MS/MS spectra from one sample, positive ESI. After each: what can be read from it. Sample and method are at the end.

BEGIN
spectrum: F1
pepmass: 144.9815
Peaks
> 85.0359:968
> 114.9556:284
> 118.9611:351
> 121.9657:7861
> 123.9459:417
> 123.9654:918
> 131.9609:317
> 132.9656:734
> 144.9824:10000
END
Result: Likely inorganic or metal-containing ion. tR 709 s.

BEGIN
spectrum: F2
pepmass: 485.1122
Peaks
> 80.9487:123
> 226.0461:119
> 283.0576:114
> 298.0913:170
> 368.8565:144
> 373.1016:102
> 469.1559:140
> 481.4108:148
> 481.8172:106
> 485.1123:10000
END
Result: Best ion formula, uncertain: C23H21F3N2NaO3S+. Another ion of the same compound would help confirm this. tR 553 s.

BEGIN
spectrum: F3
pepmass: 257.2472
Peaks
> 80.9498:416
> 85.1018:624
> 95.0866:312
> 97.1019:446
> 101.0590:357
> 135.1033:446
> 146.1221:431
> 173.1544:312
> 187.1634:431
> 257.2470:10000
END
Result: C16H33O2+; most likely C16H32O2 as [M+H]+. No structure assigned. tR 607 s.

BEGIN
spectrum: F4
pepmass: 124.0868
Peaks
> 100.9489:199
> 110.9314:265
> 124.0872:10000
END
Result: Best ion formula, uncertain: C6H10N3+. A better scan would help confirm this. tR 769 s.

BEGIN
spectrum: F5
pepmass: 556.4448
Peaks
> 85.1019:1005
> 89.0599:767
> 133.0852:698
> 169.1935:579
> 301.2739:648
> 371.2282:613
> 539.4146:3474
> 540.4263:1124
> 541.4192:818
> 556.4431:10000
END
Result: C28H62NO9+; most likely C28H58O9 as [M+NH4]+. No structure assigned. A better scan would help confirm this. tR 507 s.
Annotated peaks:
  85.1019 = C6H13+
  89.0599 = C4H9O2+
  133.0852 = C6H13O3+
  169.1935 = C12H25+
  301.2739 = C18H37O3+
  371.2282 = C16H35O9+ loss of C12H27N
  539.4146 = C28H59O9+ loss of NH3
  556.4431 = C28H62NO9+ (precursor)
Possible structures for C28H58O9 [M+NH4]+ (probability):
  Octaethylene glycol monododecyl ether, CCCCCCCCCCCCOCCOCCOCCOCCOCCOCCOCCOCCO: 0.38
  other: 0.62

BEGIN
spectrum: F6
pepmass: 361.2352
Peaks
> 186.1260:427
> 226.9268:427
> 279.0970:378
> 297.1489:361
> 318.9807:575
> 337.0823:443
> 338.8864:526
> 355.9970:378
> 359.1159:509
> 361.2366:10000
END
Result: Best ion formula, uncertain: C20H34NaO4+. A better scan would help confirm this. tR 466 s.

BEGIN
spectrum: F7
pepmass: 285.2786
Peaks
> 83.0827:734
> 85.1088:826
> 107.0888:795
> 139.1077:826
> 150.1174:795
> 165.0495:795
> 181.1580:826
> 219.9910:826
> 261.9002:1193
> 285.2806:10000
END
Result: C18H37O2+; most likely C18H36O2 as [M+H]+. No structure assigned. tR 666 s.

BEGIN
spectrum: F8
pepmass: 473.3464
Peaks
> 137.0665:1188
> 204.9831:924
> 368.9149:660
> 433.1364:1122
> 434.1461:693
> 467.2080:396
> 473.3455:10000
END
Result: Best ion formula, uncertain: C24H50NaO7+. Another ion of the same compound would help confirm this. tR 511 s.

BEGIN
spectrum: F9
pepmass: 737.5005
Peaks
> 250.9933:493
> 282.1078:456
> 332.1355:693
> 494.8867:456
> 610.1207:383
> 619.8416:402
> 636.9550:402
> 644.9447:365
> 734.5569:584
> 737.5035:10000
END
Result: Best ion formula, uncertain: C36H74NaO13+. Another ion of the same compound would help confirm this. tR 504 s.

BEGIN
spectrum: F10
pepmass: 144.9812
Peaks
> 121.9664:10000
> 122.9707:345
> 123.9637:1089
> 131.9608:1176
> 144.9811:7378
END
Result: Likely inorganic or metal-containing ion. tR 733 s.

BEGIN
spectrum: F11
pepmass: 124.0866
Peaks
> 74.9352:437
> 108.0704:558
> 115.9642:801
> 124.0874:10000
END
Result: Best ion formula, uncertain: C6H10N3+. tR 674 s.

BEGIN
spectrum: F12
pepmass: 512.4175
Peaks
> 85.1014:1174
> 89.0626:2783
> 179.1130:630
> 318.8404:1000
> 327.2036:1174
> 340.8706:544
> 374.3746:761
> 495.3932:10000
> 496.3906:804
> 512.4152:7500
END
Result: Best ion formula, uncertain: C26H58NO8+. A better scan would help confirm this. tR 508 s.

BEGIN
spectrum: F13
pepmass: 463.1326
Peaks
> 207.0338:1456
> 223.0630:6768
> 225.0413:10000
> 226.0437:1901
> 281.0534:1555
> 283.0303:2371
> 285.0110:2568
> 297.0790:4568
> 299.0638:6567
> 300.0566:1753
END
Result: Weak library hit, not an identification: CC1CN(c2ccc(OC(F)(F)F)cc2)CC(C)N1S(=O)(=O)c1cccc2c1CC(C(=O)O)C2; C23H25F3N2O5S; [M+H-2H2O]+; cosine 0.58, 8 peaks. tR 554 s.

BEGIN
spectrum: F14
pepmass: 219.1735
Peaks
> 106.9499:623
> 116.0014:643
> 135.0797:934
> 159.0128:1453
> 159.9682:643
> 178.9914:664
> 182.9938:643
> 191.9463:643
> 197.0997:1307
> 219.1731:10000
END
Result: Best ion formula, uncertain: C15H23O+. A better scan would help confirm this. tR 454 s.

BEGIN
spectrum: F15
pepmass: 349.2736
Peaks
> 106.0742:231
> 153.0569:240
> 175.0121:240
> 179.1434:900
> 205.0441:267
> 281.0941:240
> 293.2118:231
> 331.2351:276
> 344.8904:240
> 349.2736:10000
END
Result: Best ion formula, uncertain: C22H37O3+. A better scan would help confirm this. tR 501 s.

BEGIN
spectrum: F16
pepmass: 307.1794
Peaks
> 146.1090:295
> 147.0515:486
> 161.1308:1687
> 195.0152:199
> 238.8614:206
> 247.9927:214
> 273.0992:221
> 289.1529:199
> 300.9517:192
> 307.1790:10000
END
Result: Composition C20H23N2O+; not identified further. tR 494 s.

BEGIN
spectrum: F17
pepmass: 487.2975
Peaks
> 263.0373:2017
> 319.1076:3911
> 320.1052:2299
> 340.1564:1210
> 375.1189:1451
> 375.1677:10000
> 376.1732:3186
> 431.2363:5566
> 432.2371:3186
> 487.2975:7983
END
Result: Tentatively CC(C)(C)c1cc2c(c(C(C)(C)C)c1)OP(=O)(O)Oc1c(cc(C(C)(C)C)cc1C(C)(C)C)C2 (C29H43O4P, [M+H]+). Class: Organic phosphoric acids and derivatives. A better scan would help confirm this. tR 541 s.
Annotated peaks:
  319.1076 = C17H20O4P+ loss of C12H24
  375.1677 = C21H28O4P+ loss of C8H16
  431.2363 = C25H36O4P+ loss of C4H8
  487.2975 = C29H44O4P+ (precursor)
Possible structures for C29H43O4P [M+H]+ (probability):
  CC(C)(C)c1cc2c(c(C(C)(C)C)c1)OP(=O)(O)Oc1c(cc(C(C)(C)C)cc1C(C)(C)C)C2: 0.51
  COP1(=O)Oc2c(cc(C(C)(C)C)cc2C(C)(C)C)-c2cc(C(C)(C)C)cc(C(C)(C)C)c2O1: 0.03
  CC(C)(C)c1cc(C(C)(C)C)c2cc1Cc1cc(c(C(C)(C)C)cc1C(C)(C)C)OP(=O)(O)O2: 0.03
  other: 0.43

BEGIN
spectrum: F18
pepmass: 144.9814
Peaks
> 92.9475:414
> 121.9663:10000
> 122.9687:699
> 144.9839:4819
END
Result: Best ion formula, uncertain: C2H7ClO3P+. Some main peaks are unassigned, so the spectrum may be mixed. tR 662 s.

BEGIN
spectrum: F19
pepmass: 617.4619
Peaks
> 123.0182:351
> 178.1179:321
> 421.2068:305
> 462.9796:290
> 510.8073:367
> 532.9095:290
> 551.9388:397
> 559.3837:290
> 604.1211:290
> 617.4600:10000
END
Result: Best ion formula, uncertain: C32H66NaO9+. Another ion of the same compound would help confirm this. tR 637 s.

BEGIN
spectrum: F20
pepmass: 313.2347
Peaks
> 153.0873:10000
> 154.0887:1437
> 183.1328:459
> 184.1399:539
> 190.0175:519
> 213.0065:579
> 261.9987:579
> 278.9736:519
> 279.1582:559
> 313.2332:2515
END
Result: Tentatively Luperox 101, CC(C)(C)OOC(C)(C)CCC(C)(C)OOC(C)(C)C (C16H34O4, [M+Na]+). Another ion of the same compound would help confirm this. tR 470 s.
Annotated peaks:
  153.0873 = C7H14NaO2+ loss of C9H20O2
  313.2332 = C16H34NaO4+ (precursor)

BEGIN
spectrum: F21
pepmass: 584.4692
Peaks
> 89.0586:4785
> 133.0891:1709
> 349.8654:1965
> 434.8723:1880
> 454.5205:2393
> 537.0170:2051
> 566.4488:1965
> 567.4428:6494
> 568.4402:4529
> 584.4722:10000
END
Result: Best ion formula, uncertain: C30H66NO9+. A better scan would help confirm this. tR 574 s.

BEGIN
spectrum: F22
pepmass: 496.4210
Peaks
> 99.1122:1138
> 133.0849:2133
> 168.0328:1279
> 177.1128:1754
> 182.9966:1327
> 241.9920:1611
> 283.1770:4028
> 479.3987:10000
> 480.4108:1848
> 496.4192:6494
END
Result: Composition C26H58NO7+; not identified further. A better scan would help confirm this. tR 577 s.

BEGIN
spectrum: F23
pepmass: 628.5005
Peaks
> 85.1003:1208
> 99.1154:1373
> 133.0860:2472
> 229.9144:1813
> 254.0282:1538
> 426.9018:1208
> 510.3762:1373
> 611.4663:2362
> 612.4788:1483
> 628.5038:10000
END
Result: Best ion formula, uncertain: C32H70NO10+. A better scan would help confirm this. tR 572 s.

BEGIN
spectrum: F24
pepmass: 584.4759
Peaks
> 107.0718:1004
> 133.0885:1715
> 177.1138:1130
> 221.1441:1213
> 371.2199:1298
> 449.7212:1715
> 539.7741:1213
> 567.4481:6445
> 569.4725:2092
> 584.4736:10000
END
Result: Best ion formula, uncertain: C30H66NO9+. A better scan would help confirm this. tR 573 s.

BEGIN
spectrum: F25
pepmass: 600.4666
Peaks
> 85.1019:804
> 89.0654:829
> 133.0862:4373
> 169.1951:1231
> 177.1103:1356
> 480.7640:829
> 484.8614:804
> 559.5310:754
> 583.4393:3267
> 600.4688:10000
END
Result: Tentatively Polidocanol, CCCCCCCCCCCCOCCOCCOCCOCCOCCOCCOCCOCCOCCO or a related isomer (C30H62O10, [M+NH4]+). tR 505 s.
Annotated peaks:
  85.1019 = C6H13+
  133.0862 = C6H13O3+
  169.1951 = C12H25+
  177.1103 = C8H17O4+
  583.4393 = C30H63O10+ loss of NH3
  600.4688 = C30H66NO10+ (precursor)
Possible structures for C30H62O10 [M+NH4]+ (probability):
  Polidocanol, CCCCCCCCCCCCOCCOCCOCCOCCOCCOCCOCCOCCOCCO: 0.56
  other: 0.44

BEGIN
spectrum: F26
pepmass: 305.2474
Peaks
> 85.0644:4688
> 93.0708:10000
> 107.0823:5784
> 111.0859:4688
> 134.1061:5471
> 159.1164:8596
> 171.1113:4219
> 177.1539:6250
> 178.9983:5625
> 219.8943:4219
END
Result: Not annotated. tR 525 s.

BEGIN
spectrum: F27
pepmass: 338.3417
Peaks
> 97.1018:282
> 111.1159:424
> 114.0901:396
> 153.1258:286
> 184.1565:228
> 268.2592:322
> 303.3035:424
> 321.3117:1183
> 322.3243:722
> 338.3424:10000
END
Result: Probably FA 22:1 amide, C22H43NO, as [M+H]+. tR 684 s.
Annotated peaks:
  97.1018 = C7H13+
  111.1159 = C8H15+
  114.0901 = C6H12NO+
  153.1258 = C10H17O+ loss of C12H27N
  303.3035 = C22H39+ loss of H2O + NH3
  321.3117 = C22H41O+ loss of NH3
  338.3424 = C22H44NO+ (precursor)

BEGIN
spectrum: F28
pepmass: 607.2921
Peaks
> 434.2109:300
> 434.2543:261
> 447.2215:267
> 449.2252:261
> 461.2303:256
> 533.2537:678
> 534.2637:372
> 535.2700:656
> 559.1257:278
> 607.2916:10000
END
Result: C36H39N4O5+; most likely C36H38N4O5 as [M+H]+. No structure assigned. Class: Tetrapyrroles and derivatives. A better scan would help confirm this. tR 619 s.
Annotated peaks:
  434.2109 = C30H28NO2+ loss of C6H11N3O3
  533.2537 = C33H33N4O3+ loss of C3H6O2
  534.2637 = C35H36NO4+ loss of CH3N3O
  535.2700 = C33H35N4O3+ loss of C3H4O2
  607.2916 = C36H39N4O5+ (precursor)

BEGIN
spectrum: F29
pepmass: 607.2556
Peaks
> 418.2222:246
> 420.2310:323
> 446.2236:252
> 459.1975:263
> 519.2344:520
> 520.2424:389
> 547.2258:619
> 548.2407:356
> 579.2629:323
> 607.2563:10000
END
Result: Best ion formula, uncertain: C35H35N4O6+. A better scan would help confirm this. tR 537 s.
Annotated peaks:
  420.2310 = C30H30NO+ loss of C5H5N3O5
  547.2258 = C34H31N2O5+ loss of CH4N2O
  579.2629 = C34H35N4O5+ loss of CO
  607.2563 = C35H35N4O6+ (precursor)

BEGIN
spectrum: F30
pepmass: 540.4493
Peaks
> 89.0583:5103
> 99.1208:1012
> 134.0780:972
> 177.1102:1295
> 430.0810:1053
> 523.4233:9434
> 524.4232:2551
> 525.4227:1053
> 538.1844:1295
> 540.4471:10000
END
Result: Tentatively CCCCCCCCCCCCCCOCCOCCOCCOCCOCCOCCOCCO or a related isomer (C28H58O8, [M+NH4]+). A better scan would help confirm this. tR 575 s.
Annotated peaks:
  523.4233 = C28H59O8+ loss of NH3
  540.4471 = C28H62NO8+ (precursor)
Possible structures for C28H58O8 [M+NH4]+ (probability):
  CCCCCCCCCCCCCCOCCOCCOCCOCCOCCOCCOCCO: 0.54
  other: 0.46

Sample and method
Species: Citrus sinensis
Instrument: maXis 4G
Sample metadata: extract: ethanol (100%); material: leaf
Project: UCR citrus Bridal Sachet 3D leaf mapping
Keywords: citrus, orange, HLB, greening, leaf
